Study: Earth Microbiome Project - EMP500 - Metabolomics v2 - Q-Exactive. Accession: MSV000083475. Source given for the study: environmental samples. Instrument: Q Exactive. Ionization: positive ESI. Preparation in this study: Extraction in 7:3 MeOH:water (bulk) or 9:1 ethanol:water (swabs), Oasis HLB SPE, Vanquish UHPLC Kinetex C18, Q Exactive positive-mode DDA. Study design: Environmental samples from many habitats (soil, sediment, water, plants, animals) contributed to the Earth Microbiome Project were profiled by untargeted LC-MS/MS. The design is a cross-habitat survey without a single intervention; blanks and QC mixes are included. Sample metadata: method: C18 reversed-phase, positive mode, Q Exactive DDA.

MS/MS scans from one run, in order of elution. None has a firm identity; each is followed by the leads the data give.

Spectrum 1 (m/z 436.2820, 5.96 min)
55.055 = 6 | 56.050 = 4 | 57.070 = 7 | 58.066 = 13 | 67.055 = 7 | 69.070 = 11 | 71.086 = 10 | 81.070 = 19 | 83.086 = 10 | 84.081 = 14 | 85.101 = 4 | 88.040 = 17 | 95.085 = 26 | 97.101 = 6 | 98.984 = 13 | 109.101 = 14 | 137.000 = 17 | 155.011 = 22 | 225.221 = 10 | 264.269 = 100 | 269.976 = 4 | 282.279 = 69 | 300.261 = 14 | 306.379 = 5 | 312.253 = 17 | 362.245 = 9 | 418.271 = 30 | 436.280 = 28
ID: Tentatively the lipid LPE O-16:2 (C21H42NO6P, [M+H]+).
Assigned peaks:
436.280: precursor
418.271: C21H41NO5P+ (H2O lost)
362.245: C18H37NO4P+ (C3H6O2 lost)
312.253: C18H34NO3+
282.279: C18H36NO+
264.269: C18H34N+
225.221: C15H29O+
155.011: C3H8O5P+
137.000: C3H6O4P+
109.101: C8H13+
98.984: H4O4P+
97.101: C7H13+
95.085: C7H11+
88.040: C3H6NO2+
84.081: C5H10N+
83.086: C6H11+
81.070: C6H9+
71.086: C5H11+
69.070: C5H9+
67.055: C5H7+
58.066: C3H8N+
57.070: C4H9+
56.050: C3H6N+
55.055: C4H7+

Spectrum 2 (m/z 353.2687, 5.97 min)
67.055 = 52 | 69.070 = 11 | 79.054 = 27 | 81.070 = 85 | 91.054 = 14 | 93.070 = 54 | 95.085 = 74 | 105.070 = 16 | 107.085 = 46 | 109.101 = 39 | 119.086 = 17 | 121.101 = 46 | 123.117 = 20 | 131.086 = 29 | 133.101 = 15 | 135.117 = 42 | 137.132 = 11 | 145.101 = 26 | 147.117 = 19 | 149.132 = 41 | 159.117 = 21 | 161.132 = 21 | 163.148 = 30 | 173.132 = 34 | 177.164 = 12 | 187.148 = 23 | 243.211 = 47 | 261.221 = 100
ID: Tentatively the lipid MG 18:3 (C21H36O4, [M+H]+).
Assigned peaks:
261.221: C18H29O+ (C3H8O3 lost)
243.211: C18H27+
187.148: C14H19+
177.164: C13H21+
173.132: C13H17+
163.148: C12H19+
161.132: C12H17+
159.117: C12H15+
149.132: C11H17+
147.117: C11H15+
145.101: C11H13+
137.132: C10H17+
135.117: C10H15+
133.101: C10H13+
131.086: C10H11+
123.117: C9H15+
119.086: C9H11+
109.101: C8H13+
107.085: C8H11+
105.070: C8H9+
95.085: C7H11+
93.070: C7H9+
91.054: C7H7+
81.070: C6H9+
79.054: C6H7+
69.070: C5H9+
67.055: C5H7+

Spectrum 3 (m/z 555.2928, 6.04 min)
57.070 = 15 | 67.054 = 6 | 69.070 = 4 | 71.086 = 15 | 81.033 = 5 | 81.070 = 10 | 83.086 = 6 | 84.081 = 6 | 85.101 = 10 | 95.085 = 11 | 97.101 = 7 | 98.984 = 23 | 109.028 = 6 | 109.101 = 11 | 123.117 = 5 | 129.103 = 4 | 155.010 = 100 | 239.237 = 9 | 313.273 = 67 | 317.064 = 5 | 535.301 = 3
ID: Probably LPI 16:0, C25H49O12P, as [M+H-H2O]+.
Assigned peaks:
317.064: C9H18O10P+
313.273: C19H37O3+
239.237: C16H31O+
155.010: C3H8O5P+
123.117: C9H15+
109.101: C8H13+
109.028: C6H5O2+
98.984: H4O4P+
97.101: C7H13+
95.085: C7H11+
85.101: C6H13+
83.086: C6H11+
81.070: C6H9+
81.033: C5H5O+
71.086: C5H11+
67.054: C5H7+
57.070: C4H9+

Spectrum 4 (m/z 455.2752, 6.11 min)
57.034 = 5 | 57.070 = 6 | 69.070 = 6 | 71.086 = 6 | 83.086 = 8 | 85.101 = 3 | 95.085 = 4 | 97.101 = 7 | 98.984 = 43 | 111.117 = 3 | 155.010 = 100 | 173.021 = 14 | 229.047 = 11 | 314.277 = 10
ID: Tentatively the lipid LPG O-15:1 (C21H43O8P, [M+H]+).
Assigned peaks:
229.047: C6H14O7P+
173.021: C3H10O6P+
155.010: C3H8O5P+
98.984: H4O4P+
97.101: C7H13+
83.086: C6H11+
71.086: C5H11+
69.070: C5H9+
57.070: C4H9+
57.034: C3H5O+

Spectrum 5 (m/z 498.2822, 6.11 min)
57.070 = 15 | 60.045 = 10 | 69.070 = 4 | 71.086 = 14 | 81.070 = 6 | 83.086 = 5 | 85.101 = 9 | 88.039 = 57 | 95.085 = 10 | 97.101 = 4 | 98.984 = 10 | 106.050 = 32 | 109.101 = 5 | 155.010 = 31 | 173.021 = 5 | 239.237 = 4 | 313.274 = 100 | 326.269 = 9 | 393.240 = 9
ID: Tentatively the lipid LPS 16:0 (C22H44NO9P, [M+H]+).
Assigned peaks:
393.240: C19H38O6P+
326.269: C19H36NO3+
313.274: C19H37O3+
239.237: C16H31O+
173.021: C3H10O6P+
155.010: C3H8O5P+
109.101: C8H13+
106.050: C3H8NO3+
98.984: H4O4P+
95.085: C7H11+
88.039: C3H6NO2+
85.101: C6H13+
83.086: C6H11+
81.070: C6H9+
71.086: C5H11+
60.045: C2H6NO+
57.070: C4H9+

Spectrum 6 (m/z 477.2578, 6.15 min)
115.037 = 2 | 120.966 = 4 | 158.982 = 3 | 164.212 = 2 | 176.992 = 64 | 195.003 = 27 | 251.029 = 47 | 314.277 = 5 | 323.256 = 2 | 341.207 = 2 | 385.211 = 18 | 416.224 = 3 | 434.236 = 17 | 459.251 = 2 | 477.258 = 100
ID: Tentatively the lipid LPG O-15:1 (C21H43O8P, [M+Na]+).
Assigned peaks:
477.258: precursor
385.211: C18H35NaO5P+ (C3H8O3 lost)
251.029: C6H13NaO7P+
195.003: C3H9NaO6P+
176.992: C3H7NaO5P+
158.982: C3H5NaO4P+

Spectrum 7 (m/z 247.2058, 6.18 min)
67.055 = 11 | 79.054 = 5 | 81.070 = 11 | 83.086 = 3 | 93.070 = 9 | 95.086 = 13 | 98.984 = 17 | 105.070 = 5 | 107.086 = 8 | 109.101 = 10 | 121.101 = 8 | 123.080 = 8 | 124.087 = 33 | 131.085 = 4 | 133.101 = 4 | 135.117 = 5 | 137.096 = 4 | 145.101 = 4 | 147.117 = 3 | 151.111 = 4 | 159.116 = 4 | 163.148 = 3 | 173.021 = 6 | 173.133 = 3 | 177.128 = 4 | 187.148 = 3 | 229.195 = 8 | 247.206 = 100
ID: Ion formula C17H27O+; adduct and structure open.
Assigned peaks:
247.206: precursor
229.195: C17H25+ (H2O lost)
187.148: C14H19+ (C3H8O lost)
177.128: C12H17O+ (C5H10 lost)
173.133: C13H17+ (C4H10O lost)
163.148: C12H19+ (C5H8O lost)
159.116: C12H15+ (C5H12O lost)
151.111: C10H15O+ (C7H12 lost)
147.117: C11H15+
145.101: C11H13+
137.096: C9H13O+
135.117: C10H15+
133.101: C10H13+
131.085: C10H11+
123.080: C8H11O+
109.101: C8H13+
107.086: C8H11+
105.070: C8H9+
95.086: C7H11+
93.070: C7H9+
83.086: C6H11+
81.070: C6H9+
79.054: C6H7+
67.055: C5H7+

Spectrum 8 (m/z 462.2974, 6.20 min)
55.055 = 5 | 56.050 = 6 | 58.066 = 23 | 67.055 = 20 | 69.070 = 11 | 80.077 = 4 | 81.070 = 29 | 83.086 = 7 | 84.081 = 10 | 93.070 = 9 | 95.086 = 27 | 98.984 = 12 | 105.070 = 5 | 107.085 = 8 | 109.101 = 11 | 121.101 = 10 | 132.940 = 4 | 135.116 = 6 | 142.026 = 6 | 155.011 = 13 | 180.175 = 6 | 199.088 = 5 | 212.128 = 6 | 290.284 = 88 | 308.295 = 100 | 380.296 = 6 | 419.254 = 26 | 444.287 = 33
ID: Probably LPE O-18:3, C23H44NO6P, as [M+H]+.
Assigned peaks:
444.287: C23H43NO5P+ (H2O lost)
308.295: C20H38NO+
290.284: C20H36N+
212.128: C11H18NO3+
180.175: C12H22N+
155.011: C3H8O5P+
142.026: C2H9NO4P+
135.116: C10H15+
109.101: C8H13+
107.085: C8H11+
105.070: C8H9+
98.984: H4O4P+
95.086: C7H11+
93.070: C7H9+
84.081: C5H10N+
83.086: C6H11+
81.070: C6H9+
69.070: C5H9+
67.055: C5H7+
58.066: C3H8N+
56.050: C3H6N+
55.055: C4H7+

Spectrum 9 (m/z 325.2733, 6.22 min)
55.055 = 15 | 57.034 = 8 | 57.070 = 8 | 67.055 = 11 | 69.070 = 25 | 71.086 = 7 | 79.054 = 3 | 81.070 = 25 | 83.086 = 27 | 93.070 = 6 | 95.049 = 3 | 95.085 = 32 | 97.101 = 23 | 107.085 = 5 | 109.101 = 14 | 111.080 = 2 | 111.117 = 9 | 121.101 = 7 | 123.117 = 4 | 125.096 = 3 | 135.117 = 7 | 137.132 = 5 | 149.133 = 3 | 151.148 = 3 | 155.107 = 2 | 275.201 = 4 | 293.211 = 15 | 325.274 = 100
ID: C20H37O3+; most likely C20H38O4 as [M+H-H2O]+. No structure assigned. Likely class: Glycerolipids.
Assigned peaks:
325.274: precursor
155.107: C9H15O2+
151.148: C11H19+
149.133: C11H17+
137.132: C10H17+
135.117: C10H15+
125.096: C8H13O+
123.117: C9H15+
111.117: C8H15+
111.080: C7H11O+
109.101: C8H13+
107.085: C8H11+
97.101: C7H13+
95.085: C7H11+
95.049: C6H7O+
93.070: C7H9+
83.086: C6H11+
81.070: C6H9+
79.054: C6H7+
71.086: C5H11+
69.070: C5H9+
67.055: C5H7+
57.070: C4H9+
57.034: C3H5O+
55.055: C4H7+

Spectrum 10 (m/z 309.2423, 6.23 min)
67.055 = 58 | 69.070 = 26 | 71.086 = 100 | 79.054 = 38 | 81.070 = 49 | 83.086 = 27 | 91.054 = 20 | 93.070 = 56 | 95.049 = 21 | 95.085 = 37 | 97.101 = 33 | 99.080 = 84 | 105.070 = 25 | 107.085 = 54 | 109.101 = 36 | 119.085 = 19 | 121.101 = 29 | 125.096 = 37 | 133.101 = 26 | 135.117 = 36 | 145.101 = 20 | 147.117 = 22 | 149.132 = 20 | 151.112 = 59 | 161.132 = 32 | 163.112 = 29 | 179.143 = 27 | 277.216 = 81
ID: Tentatively the lipid FA 18:3;O methyl ester (C19H32O3, [M+H]+).
Assigned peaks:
277.216: C18H29O2+ (CH4O lost)
179.143: C12H19O+
163.112: C11H15O+
161.132: C12H17+
151.112: C10H15O+
149.132: C11H17+
147.117: C11H15+
145.101: C11H13+
135.117: C10H15+
133.101: C10H13+
125.096: C8H13O+
119.085: C9H11+
109.101: C8H13+
107.085: C8H11+
105.070: C8H9+
99.080: C6H11O+
97.101: C7H13+
95.085: C7H11+
95.049: C6H7O+
93.070: C7H9+
91.054: C7H7+
83.086: C6H11+
81.070: C6H9+
79.054: C6H7+
71.086: C5H11+
69.070: C5H9+
67.055: C5H7+

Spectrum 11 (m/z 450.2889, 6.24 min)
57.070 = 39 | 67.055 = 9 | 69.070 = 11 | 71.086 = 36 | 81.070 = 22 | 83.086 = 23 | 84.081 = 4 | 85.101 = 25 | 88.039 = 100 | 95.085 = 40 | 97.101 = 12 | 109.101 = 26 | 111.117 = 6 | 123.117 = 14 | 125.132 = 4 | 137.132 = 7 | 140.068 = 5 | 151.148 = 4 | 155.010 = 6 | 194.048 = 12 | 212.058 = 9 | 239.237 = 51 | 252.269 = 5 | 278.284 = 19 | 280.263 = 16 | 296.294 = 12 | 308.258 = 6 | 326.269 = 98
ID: C22H44NO6S+; most likely C22H43NO6S as [M+H]+. No structure assigned. Likely class: Carboxylic acids and derivatives.
Assigned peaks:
326.269: C19H36NO3+
308.258: C19H34NO2+
296.294: C19H38NO+
280.263: C18H34NO+
278.284: C19H36N+
252.269: C17H34N+
239.237: C16H31O+
212.058: C6H14NO5S+
194.048: C6H12NO4S+
151.148: C11H19+
137.132: C10H17+
125.132: C9H17+
123.117: C9H15+
111.117: C8H15+
109.101: C8H13+
97.101: C7H13+
95.085: C7H11+
88.039: C3H6NO2+
85.101: C6H13+
84.081: C5H10N+
83.086: C6H11+
81.070: C6H9+
71.086: C5H11+
69.070: C5H9+
67.055: C5H7+
57.070: C4H9+

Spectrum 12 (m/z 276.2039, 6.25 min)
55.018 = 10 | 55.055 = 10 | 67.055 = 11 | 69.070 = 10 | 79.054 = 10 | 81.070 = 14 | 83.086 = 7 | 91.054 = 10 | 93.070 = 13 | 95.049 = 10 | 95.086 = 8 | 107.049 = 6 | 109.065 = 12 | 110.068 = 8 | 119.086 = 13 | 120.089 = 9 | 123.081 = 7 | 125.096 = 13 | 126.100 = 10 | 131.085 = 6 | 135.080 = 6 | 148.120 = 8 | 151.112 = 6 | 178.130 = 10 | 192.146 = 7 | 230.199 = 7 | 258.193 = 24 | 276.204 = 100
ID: Ion formula C18H27O2+; adduct and structure open. The selected precursor is its M+1 isotope peak.

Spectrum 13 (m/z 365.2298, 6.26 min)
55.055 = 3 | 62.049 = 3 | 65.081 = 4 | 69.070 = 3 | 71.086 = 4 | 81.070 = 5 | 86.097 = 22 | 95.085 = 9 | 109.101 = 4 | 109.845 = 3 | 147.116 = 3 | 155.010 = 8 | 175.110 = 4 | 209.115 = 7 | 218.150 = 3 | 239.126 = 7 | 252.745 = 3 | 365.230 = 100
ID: Fragments with one fitting formula: 109.101 C8H13+, 95.085 C7H11+, 86.097 C5H12N+, 81.070 C6H9+, 71.086 C5H11+, 69.070 C5H9+, 55.055 C4H7+.

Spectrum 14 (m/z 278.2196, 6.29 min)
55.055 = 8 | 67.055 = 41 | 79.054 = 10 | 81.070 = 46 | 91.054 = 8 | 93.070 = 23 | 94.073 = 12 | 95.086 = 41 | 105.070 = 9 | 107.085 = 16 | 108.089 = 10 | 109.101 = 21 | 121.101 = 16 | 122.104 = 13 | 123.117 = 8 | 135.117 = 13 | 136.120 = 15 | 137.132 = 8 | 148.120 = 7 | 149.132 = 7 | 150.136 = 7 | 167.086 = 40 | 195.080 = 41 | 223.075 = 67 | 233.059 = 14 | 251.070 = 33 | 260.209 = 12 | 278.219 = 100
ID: Ion formula C18H29O2+; adduct and structure open. The selected precursor is its M+1 isotope peak.

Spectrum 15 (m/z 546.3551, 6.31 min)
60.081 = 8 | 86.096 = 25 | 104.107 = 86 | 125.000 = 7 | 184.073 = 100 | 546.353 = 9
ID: Tentatively the lipid LPC 20:3 (C28H52NO7P, [M+H]+).
Assigned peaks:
546.353: precursor
184.073: C5H15NO4P+
125.000: C2H6O4P+
104.107: C5H14NO+
86.096: C5H12N+
60.081: C3H10N+

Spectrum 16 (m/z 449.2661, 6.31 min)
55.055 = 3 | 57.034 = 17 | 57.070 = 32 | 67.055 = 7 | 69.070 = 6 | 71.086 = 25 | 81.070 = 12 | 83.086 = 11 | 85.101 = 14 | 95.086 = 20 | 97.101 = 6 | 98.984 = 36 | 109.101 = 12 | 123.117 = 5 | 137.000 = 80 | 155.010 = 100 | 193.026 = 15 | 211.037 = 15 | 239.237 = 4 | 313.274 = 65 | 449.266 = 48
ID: Fragments with one fitting formula: 109.101 C8H13+, 97.101 C7H13+, 95.086 C7H11+, 85.101 C6H13+, 83.086 C6H11+, 81.070 C6H9+, 71.086 C5H11+, 69.070 C5H9+, 67.055 C5H7+, 57.070 C4H9+, 57.034 C3H5O+. Formula candidates: C22H42O7P+ (100% of fragment height).

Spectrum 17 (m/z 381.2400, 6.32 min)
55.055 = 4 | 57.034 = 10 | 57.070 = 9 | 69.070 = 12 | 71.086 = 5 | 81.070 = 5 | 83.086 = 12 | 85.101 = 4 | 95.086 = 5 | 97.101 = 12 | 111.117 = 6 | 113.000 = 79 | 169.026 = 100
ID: Best ion formula, uncertain: C23H34NaO3+. This ion alone may not settle the call.
Assigned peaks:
169.026: C9H6NaO2+
111.117: C8H15+
97.101: C7H13+
95.086: C7H11+
83.086: C6H11+
81.070: C6H9+
71.086: C5H11+
69.070: C5H9+
57.070: C4H9+
57.034: C3H5O+

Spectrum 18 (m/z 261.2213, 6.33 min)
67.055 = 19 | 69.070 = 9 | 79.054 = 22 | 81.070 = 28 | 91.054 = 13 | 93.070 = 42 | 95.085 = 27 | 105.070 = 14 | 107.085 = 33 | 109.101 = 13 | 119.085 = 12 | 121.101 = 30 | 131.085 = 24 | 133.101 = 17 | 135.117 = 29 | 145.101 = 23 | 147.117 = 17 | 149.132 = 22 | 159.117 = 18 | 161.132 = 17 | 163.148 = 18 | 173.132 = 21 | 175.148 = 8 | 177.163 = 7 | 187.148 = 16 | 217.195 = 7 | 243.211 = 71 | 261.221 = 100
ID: Tentatively the lipid FA 18:3 (C18H30O2, [M+H-H2O]+).
Assigned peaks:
261.221: precursor
243.211: C18H27+ (H2O lost)
217.195: C16H25+ (C2H4O lost)
187.148: C14H19+ (C4H10O lost)
177.163: C13H21+ (C5H8O lost)
175.148: C13H19+ (C5H10O lost)
173.132: C13H17+ (C5H12O lost)
163.148: C12H19+ (C6H10O lost)
161.132: C12H17+
159.117: C12H15+
149.132: C11H17+
147.117: C11H15+
145.101: C11H13+
135.117: C10H15+
133.101: C10H13+
131.085: C10H11+
119.085: C9H11+
109.101: C8H13+
107.085: C8H11+
105.070: C8H9+
95.085: C7H11+
93.070: C7H9+
91.054: C7H7+
81.070: C6H9+
79.054: C6H7+
69.070: C5H9+
67.055: C5H7+

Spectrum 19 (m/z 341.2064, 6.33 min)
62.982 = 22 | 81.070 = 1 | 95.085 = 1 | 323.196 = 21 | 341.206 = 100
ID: Best ion formula, uncertain: C17H29N2O5+. This scan alone may not settle the call.
